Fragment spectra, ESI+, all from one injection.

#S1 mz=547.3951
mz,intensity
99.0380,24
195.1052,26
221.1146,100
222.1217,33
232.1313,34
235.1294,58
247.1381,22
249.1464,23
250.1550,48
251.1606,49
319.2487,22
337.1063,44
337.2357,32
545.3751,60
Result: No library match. No formula scored well. It comes off at 7.9 min.

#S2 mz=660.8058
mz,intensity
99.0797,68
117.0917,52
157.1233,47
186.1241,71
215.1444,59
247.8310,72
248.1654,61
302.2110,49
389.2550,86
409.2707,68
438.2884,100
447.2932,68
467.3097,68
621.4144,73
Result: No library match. No formula scored well. It comes off at 10.1 min.

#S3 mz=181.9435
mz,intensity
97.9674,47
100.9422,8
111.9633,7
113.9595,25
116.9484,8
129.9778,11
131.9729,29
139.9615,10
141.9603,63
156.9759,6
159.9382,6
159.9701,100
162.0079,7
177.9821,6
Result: Reads as inorganic or metal-containing ion. It comes off at 12.2 min.

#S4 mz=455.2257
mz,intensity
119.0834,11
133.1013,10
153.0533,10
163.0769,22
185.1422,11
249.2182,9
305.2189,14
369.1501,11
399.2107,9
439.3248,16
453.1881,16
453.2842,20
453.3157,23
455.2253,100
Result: Ion formula probably C21H36NaO9+. Another ion of the same compound would help confirm this. It comes off at 6.0 min.

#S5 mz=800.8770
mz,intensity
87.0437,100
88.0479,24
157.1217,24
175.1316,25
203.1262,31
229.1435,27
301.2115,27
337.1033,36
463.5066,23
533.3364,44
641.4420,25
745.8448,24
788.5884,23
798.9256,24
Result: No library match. No formula scored well. Small ions: 87.0437 C4H7O2+. It comes off at 10.2 min.

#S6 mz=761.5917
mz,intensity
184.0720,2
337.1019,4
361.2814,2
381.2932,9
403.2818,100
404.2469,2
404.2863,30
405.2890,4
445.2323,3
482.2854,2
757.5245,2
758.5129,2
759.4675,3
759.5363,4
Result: Ion formula probably C46H81O8+. It comes off at 7.5 min.
Annotated peaks: 403.2818 = C25H39O4+

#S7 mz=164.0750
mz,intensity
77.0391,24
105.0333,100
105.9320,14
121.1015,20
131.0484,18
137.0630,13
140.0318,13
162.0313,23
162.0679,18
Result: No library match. No formula scored well. Mass differences fit HCN to 137.0630. It comes off at 2.3 min.

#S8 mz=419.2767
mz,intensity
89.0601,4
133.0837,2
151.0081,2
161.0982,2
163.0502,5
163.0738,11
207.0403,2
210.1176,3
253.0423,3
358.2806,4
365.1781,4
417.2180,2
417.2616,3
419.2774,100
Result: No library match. No formula scored well. Small ions: 89.0601 C4H9O2+. It comes off at 6.4 min.

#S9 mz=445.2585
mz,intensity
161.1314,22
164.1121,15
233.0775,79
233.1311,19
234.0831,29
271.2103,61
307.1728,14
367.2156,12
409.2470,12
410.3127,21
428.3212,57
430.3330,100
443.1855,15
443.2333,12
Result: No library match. No formula scored well. Small ions: 161.1314 C12H17+. It comes off at 3.5 min.

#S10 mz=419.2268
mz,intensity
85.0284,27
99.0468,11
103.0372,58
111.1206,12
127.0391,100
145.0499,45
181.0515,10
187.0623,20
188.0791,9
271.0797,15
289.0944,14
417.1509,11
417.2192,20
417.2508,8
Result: Ion formula probably C20H35O9+. It comes off at 3.7 min.

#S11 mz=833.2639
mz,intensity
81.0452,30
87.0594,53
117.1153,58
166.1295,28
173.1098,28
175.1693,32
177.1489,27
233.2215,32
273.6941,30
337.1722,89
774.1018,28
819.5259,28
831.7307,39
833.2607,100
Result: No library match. No formula scored well. Small ions: 81.0452 C4H5N2+. It comes off at 9.6 min.

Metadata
Sample origin: Homo sapiens
MS platform: maXis
Study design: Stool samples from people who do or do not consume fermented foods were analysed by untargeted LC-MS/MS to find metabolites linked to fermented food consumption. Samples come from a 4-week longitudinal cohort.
Material: feces
Study: Danone fermentation study
Accession: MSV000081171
